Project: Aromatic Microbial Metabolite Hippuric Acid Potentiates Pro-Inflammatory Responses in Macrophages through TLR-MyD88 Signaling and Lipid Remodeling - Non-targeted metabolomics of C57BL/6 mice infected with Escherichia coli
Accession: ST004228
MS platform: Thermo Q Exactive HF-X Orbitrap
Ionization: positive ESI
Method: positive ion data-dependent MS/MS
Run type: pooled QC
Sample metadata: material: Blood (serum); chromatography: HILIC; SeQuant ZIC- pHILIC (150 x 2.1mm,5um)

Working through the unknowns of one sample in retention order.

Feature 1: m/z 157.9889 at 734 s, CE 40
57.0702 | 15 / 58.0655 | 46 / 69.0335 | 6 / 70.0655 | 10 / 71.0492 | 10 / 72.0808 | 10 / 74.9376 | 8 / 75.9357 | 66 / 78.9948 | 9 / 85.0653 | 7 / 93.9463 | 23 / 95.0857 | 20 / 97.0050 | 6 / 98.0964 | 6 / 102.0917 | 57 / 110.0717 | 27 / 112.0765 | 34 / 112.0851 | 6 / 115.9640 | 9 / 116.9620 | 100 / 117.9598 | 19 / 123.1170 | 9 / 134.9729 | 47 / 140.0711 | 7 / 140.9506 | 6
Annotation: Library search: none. Formula: undetermined. The spectrum may be mixed.

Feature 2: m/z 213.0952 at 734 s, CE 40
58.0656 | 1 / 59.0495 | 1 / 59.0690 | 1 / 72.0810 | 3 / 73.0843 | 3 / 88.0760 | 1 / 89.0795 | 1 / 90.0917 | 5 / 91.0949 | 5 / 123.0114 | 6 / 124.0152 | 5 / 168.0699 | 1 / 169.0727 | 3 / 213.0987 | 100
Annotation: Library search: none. Formula: undetermined. Fragments with one fitting formula: 90.0917 C4H12NO+, 88.0760 C4H10NO+, 59.0495 C3H7O+, 58.0656 C3H8N+. The spectrum may be mixed.

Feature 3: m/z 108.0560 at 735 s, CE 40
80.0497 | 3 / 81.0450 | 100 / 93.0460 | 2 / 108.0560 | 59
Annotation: Ion C5H6N3+, likely [M+H]+ of C5H5N3; structure open.
Peak formulas, by exact mass: 81.0450 C4H5N2+ | 108.0560 C5H6N3+ precursor

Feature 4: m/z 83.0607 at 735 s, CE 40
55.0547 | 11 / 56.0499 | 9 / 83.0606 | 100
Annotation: Ion C4H7N2+, likely [M+H]+ of C4H6N2; structure open.

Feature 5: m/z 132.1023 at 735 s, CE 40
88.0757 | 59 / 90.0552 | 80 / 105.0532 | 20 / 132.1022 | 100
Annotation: Ion C6H14NO2+, likely [M+H]+ of C6H13NO2; structure open.
Peak formulas, by exact mass: 88.0757 C4H10NO+ | 90.0552 C3H8NO2+ | 132.1022 C6H14NO2+ precursor

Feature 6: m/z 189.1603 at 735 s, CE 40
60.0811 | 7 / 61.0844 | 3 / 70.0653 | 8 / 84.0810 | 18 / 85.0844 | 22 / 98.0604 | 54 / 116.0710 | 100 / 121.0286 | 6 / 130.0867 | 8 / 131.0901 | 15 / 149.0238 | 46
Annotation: Tentative composition C9H21N2O2+.
Peak formulas, by exact mass: 60.0811 C3H10N+ | 70.0653 C4H8N+ | 84.0810 C5H10N+ | 98.0604 C5H8NO+ | 116.0710 C5H10NO2+ | 130.0867 C6H12NO2+

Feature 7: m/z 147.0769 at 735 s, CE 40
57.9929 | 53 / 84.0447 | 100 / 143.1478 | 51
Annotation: Ion C5H11N2O3+, likely [M+H]+ of C5H10N2O3; structure open. The spectrum may be mixed.
Possible structures for C5H10N2O3 [M+H]+ (probability): Glutamine, NC(=O)CCC(N)C(=O)O (30%) | something else (70%)
Peak formulas, by exact mass: 57.9929 CNO2+ | 84.0447 C4H6NO+

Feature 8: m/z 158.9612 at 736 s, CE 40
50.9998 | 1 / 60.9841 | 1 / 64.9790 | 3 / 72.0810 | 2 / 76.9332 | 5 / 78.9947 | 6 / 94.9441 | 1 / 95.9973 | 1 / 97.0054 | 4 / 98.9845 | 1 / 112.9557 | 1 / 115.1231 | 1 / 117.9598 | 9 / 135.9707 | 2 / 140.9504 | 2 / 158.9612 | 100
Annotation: Ion formula CH5O5P2+; adduct and structure open. Another ion of the same compound would help confirm this.

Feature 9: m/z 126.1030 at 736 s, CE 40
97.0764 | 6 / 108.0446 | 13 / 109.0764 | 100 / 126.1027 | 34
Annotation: Ion C6H12N3+, likely [M+H]+ of C6H11N3; structure open.
Possible structures for C6H11N3 [M+H]+ (probability): 1-Methylhistamine, Cn1cnc(CCN)c1 (48%) | 4-Methylhistamine, Cc1[nH]cnc1CCN (28%) | 2-(2-methyl-1H-imidazol-5-yl)ethanamine, Cc1ncc(CCN)[nH]1 (3%) | something else (21%)
Peak formulas, by exact mass: 97.0764 C5H9N2+ | 109.0764 C6H9N2+ | 126.1027 C6H12N3+ precursor

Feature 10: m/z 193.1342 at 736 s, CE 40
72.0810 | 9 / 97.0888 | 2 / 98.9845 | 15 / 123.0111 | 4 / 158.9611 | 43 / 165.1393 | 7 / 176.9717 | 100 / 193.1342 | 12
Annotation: Tentative composition C11H17N2O+. This spectrum alone may not be enough to confirm it. Some main peaks are unassigned, so the spectrum may be mixed.

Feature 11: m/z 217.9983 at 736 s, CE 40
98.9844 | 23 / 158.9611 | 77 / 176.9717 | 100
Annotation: Tentative composition C3H10NO6P2+. Likely class: Organic phosphonic acids and derivatives.
Peak formulas, by exact mass: 158.9611 CH5O5P2+ | 176.9717 CH7O6P2+

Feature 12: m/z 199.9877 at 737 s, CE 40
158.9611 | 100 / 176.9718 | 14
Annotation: Tentative composition C3H8NO5P2+.
Peak formulas, by exact mass: 158.9611 CH5O5P2+

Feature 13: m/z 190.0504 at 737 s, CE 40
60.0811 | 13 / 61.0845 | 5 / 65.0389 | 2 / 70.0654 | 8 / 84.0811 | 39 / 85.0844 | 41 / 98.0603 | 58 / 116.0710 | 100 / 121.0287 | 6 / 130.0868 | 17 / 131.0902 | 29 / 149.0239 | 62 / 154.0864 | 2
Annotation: Tentative composition C10H8NO3+. This spectrum alone may not be enough to confirm it. Some main peaks are unassigned, so the spectrum may be mixed. The spectrum may be mixed.

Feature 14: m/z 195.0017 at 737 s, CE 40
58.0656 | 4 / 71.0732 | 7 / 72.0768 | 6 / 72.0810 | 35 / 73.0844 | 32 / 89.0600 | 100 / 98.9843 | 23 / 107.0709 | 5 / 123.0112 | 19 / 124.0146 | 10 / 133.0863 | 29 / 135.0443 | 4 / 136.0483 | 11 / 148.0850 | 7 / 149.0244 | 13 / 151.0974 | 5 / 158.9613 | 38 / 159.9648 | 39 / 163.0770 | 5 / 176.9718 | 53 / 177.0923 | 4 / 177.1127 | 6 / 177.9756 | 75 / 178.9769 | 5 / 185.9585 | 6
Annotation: Ion formula CH10NO6P2+; adduct and structure open. What was isolated is the M+1 isotope of that ion. The spectrum may be mixed.

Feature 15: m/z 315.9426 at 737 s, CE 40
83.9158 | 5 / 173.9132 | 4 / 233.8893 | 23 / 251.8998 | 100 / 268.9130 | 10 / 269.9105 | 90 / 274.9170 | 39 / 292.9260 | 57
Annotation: Likely inorganic or metal-containing ion.
